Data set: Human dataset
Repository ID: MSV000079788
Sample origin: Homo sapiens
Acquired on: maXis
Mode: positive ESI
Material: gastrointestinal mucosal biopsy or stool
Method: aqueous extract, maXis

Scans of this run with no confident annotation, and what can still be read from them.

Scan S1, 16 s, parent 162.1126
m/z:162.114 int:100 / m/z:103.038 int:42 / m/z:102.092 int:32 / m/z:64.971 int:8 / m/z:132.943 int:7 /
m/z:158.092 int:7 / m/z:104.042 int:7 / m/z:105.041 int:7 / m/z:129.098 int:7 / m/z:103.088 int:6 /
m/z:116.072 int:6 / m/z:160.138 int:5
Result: Mass differences fit C2H4O2 to 102.092. Fragments with one fitting formula: 103.038 C4H7O3+. Candidate ion formulas, none certain: C7H16NO3+ 0.40. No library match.

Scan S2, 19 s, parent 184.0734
m/z:124.999 int:100 ann:C2H6O4P+ (C3H9N lost) / m/z:98.984 int:69 ann:H4O4P+ (C5H11N lost) / m/z:184.072 int:33 ann:C5H15NO4P+ (precursor) / m/z:119.049 int:17 / m/z:104.104 int:14 /
m/z:91.051 int:13 / m/z:166.060 int:12 / m/z:95.051 int:10 / m/z:136.072 int:9 / m/z:96.049 int:9 /
m/z:126.971 int:6 / m/z:134.056 int:6 / m/z:127.006 int:6 / m/z:167.067 int:6 / m/z:168.096 int:6 /
m/z:147.042 int:5 / m/z:165.056 int:5 / m/z:116.973 int:5
Result: Composition C5H15NO4P+; not identified further. A better scan would help confirm this. Confidence 0.97.

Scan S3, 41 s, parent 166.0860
m/z:103.054 int:100 ann:C8H7+ (CH5NO2 lost) / m/z:120.080 int:80 ann:C8H10N+ phenylalanine immonium / m/z:91.052 int:13 / m/z:102.045 int:13 / m/z:108.958 int:8 /
m/z:92.071 int:8 / m/z:125.995 int:7 / m/z:129.919 int:7 / m/z:143.079 int:7 / m/z:86.074 int:6 /
m/z:93.071 int:6 ann:C7H9+ (C2H3NO2 lost) / m/z:102.950 int:6 / m/z:105.069 int:6 ann:C8H9+ (CH3NO2 lost) / m/z:119.085 int:6 / m/z:121.084 int:6 /
m/z:141.055 int:6 / m/z:154.939 int:5 / m/z:136.928 int:4
Result: [M+H]+ of C9H11NO2, probably Phenylalanine, NC(Cc1ccccc1)C(=O)O. Likely class: Carboxylic acids and derivatives. A better scan would help confirm this. Confidence 0.88.
Candidates for C9H11NO2 [M+H]+, with the chance of each: Phenylalanine, NC(Cc1ccccc1)C(=O)O: 0.88; other: 0.12

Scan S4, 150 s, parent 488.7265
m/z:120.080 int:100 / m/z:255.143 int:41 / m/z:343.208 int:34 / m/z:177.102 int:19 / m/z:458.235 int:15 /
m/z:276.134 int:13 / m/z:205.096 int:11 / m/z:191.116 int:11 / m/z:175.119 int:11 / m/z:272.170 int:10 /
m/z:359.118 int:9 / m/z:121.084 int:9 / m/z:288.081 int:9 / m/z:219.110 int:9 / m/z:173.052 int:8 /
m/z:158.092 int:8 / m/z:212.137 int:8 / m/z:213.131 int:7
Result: Fragments with one fitting formula: 120.080 C8H10N+. No confident formula. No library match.

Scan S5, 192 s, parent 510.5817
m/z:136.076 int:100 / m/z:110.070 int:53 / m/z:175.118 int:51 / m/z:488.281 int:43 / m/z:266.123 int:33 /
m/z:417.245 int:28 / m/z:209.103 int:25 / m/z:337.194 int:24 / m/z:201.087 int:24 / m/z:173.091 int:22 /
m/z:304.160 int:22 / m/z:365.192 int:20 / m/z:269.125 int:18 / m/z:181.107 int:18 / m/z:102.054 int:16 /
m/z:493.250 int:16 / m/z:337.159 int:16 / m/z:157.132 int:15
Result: Fragments with one fitting formula: 102.054 C4H8NO2+. No confident formula. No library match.

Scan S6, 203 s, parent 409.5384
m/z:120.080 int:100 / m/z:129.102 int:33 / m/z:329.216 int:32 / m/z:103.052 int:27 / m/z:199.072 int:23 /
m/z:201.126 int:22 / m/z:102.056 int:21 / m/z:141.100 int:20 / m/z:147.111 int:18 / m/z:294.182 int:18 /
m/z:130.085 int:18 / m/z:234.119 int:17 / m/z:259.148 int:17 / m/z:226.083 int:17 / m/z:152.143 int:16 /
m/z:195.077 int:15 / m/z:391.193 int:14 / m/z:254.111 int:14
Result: Fragments with one fitting formula: 152.143 C10H18N+, 147.111 C6H15N2O2+, 102.056 C4H8NO2+. No confident formula. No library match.

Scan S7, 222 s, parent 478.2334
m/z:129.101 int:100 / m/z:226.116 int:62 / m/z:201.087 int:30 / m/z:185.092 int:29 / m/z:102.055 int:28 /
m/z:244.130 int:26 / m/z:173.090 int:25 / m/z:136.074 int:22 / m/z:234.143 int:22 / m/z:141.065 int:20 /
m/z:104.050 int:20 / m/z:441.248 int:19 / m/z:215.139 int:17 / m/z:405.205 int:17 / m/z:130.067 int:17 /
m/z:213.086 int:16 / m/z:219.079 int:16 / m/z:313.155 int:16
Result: Fragments with one fitting formula: 104.050 C7H6N+, 102.055 C4H8NO2+. Candidate ion formulas, none certain: C27H32N3O5+ 0.22. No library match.

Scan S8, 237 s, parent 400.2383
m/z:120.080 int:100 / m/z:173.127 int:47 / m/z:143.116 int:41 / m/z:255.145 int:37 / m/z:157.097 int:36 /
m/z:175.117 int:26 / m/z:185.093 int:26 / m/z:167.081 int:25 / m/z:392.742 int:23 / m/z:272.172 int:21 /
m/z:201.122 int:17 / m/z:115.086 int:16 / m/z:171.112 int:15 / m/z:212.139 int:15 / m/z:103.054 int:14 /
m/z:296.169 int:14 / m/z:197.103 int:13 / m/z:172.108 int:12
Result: Fragments with one fitting formula: 115.086 C5H11N2O+, 103.054 C8H7+. No confident formula. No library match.

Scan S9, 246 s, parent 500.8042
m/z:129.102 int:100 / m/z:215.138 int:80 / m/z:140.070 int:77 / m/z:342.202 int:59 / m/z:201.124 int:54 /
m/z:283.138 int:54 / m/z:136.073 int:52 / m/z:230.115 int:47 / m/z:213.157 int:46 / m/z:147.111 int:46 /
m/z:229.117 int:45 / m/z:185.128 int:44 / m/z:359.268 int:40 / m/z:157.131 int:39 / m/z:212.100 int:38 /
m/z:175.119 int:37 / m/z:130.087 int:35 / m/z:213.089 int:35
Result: Fragments with one fitting formula: 147.111 C6H15N2O2+, 130.087 C6H12NO2+. No confident formula. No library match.

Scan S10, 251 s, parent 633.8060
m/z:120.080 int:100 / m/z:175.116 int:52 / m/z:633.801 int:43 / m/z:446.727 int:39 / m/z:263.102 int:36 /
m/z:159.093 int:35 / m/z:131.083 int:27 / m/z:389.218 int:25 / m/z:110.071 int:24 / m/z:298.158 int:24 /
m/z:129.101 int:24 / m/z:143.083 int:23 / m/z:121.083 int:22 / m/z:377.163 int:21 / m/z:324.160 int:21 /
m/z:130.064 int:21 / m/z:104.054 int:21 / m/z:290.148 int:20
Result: Fragments with one fitting formula: 130.064 C9H8N+. No confident formula. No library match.

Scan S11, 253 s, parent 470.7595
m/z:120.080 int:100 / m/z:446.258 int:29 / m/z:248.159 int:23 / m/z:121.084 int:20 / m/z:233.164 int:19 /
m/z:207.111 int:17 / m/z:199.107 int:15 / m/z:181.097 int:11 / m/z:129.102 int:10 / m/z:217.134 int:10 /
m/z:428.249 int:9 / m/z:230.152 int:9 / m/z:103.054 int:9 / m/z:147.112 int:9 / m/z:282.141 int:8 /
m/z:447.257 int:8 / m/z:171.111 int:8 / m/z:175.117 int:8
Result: Fragments with one fitting formula: 147.112 C6H15N2O2+, 103.054 C8H7+. No confident formula. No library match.

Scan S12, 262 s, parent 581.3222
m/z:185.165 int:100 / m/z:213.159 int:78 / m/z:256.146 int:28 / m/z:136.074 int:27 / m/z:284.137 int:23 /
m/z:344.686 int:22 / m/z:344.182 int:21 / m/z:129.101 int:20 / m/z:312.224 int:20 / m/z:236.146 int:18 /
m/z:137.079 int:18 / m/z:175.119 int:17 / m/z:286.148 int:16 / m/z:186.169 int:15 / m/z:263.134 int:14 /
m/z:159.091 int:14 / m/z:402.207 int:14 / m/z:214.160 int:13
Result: No confident formula. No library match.

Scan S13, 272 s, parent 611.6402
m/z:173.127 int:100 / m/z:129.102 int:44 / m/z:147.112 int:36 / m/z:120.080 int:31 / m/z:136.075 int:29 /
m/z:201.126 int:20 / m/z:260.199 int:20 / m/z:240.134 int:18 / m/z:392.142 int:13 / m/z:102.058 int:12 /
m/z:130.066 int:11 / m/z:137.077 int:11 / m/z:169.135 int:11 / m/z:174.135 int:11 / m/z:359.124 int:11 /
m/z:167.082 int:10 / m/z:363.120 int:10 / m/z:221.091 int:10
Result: Fragments with one fitting formula: 147.112 C6H15N2O2+, 130.066 C9H8N+. Candidate ion formulas, none certain: C39H83N2O2+ 0.11. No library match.

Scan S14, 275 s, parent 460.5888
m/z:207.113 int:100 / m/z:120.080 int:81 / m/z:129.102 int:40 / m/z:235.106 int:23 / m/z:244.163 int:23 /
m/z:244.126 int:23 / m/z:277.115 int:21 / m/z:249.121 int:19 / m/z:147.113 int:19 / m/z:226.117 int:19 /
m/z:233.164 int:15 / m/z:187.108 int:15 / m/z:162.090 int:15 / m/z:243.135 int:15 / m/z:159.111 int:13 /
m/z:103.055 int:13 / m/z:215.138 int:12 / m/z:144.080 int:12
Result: Fragments with one fitting formula: 144.080 C10H10N+, 120.080 C8H10N+. No confident formula. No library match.

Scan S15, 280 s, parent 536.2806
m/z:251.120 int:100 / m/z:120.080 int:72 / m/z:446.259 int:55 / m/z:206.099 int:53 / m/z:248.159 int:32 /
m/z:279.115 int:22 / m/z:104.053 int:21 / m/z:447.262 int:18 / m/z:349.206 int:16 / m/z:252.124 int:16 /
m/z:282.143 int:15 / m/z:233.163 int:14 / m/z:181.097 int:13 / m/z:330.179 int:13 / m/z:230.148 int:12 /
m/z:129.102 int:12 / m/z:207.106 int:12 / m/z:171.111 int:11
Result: Ion formula probably C28H42NO9+. The call may need more than this one scan. Much of the strong signal is not assigned to this ion.

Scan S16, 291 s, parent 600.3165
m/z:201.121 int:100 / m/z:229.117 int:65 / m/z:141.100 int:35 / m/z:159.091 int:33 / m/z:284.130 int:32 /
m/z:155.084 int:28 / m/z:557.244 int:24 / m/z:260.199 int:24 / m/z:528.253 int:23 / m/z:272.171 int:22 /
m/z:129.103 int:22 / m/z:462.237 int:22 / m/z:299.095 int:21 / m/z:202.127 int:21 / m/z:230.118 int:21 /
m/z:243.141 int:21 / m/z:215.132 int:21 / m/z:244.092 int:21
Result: No confident formula. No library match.

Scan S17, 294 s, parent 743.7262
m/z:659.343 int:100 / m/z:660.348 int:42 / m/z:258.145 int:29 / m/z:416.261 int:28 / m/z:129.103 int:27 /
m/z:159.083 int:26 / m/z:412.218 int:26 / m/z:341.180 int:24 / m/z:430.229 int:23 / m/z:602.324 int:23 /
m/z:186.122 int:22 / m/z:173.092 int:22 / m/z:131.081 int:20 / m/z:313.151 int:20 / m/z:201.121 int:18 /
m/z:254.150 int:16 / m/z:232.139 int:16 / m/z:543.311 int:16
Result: Fragments with one fitting formula: 131.081 C5H11N2O2+. No confident formula. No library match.

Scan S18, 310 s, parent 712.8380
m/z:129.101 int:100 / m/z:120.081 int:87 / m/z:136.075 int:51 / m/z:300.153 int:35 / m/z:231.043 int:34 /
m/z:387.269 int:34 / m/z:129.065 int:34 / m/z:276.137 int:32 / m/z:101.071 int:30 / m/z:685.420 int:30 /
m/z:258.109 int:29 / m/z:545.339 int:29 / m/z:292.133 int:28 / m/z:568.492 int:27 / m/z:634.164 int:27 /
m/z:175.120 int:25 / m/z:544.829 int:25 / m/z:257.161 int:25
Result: Fragments with one fitting formula: 120.081 C8H10N+, 101.071 C4H9N2O+. No confident formula. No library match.

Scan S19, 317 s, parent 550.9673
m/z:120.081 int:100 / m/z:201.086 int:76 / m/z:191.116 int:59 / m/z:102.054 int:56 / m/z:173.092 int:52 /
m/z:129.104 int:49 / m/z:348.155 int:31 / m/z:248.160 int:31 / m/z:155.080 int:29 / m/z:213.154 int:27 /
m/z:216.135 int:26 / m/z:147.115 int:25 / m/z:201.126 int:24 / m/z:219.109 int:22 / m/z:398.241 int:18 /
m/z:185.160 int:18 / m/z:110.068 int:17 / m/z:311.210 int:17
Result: Fragments with one fitting formula: 120.081 C8H10N+, 102.054 C4H8NO2+. No confident formula. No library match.

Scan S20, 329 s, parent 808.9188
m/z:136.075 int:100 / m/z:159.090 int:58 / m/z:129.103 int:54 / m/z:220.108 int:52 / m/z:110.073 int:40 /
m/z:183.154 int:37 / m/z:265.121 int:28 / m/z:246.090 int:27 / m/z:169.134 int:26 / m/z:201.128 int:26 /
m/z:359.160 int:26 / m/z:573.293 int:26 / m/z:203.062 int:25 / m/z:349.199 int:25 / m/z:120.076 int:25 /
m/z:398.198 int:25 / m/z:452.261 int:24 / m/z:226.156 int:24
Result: Fragments with one fitting formula: 169.134 C9H17N2O+. No confident formula. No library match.

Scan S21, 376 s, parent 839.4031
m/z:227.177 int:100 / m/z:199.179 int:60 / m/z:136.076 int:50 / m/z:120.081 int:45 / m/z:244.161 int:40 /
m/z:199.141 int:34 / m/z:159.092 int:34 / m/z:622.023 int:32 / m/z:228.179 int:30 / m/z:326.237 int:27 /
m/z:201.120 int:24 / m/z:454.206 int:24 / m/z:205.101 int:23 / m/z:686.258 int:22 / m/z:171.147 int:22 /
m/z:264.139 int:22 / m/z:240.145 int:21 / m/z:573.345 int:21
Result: Fragments with one fitting formula: 136.076 C8H10NO+, 120.081 C8H10N+. No confident formula. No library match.

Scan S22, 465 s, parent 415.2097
m/z:119.086 int:100 ann:C9H11+ / m/z:107.087 int:18 / m/z:135.082 int:11 / m/z:120.088 int:8 / m/z:268.861 int:7 /
m/z:104.067 int:7 / m/z:346.910 int:7 / m/z:133.064 int:7 ann:C9H9O+ / m/z:283.928 int:7 / m/z:132.933 int:6 /
m/z:281.128 int:6 / m/z:91.054 int:6 ann:C7H7+ / m/z:162.979 int:6 / m/z:184.071 int:6 / m/z:103.055 int:6 /
m/z:122.112 int:6 / m/z:156.993 int:6 / m/z:167.942 int:6
Result: Composition C24H31O6+; not identified further. A better scan would help confirm this. Confidence 0.92.

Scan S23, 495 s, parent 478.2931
m/z:337.274 int:100 ann:C21H37O3+ (C2H8NO4P lost) / m/z:184.072 int:48 ann:C5H15NO4P+ / m/z:338.274 int:41 / m/z:306.277 int:29 ann:C20H36NO+ (C3H9O6P lost) / m/z:119.086 int:21 ann:C9H11+ /
m/z:109.100 int:19 ann:C8H13+ / m/z:104.112 int:19 / m/z:325.830 int:15 / m/z:419.892 int:13 / m/z:371.121 int:12 /
m/z:208.172 int:12 / m/z:263.232 int:12 / m/z:363.936 int:12 / m/z:319.854 int:12 / m/z:316.811 int:11 /
m/z:222.908 int:11 / m/z:441.057 int:11 / m/z:183.149 int:11
Result: Ion formula probably C23H45NO7P+. Likely class: Glycerophospholipids. Confidence 0.76.

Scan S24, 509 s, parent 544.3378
m/z:184.072 int:100 ann:C5H15NO4P+ / m/z:104.107 int:19 ann:C5H14NO+ / m/z:124.999 int:12 ann:C2H6O4P+ / m/z:544.338 int:12 ann:C28H51NO7P+ (precursor) / m/z:185.075 int:10 /
m/z:483.250 int:8 / m/z:258.109 int:7 ann:C8H21NO6P+ / m/z:484.254 int:7 / m/z:526.324 int:4 ann:C28H49NO6P+ (H2O lost) / m/z:146.978 int:4 /
m/z:337.272 int:3 / m/z:199.039 int:3 / m/z:131.083 int:3 / m/z:166.061 int:3 / m/z:485.259 int:3 /
m/z:119.082 int:2 / m/z:440.227 int:2 / m/z:91.061 int:2
Result: Likely the lipid LPC 20:4 (C28H50NO7P, [M+H]+). Confidence 0.85.

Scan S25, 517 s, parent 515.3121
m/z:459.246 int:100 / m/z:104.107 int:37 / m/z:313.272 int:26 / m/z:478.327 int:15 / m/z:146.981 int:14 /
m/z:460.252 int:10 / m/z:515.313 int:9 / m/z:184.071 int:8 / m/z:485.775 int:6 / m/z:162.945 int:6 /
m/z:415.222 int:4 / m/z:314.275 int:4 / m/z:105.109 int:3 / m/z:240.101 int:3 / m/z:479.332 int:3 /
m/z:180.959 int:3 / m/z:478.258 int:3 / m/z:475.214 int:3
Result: Mass differences fit C4H8 to 459.246. Fragments with one fitting formula: 104.107 C5H14NO+. No confident formula. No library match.
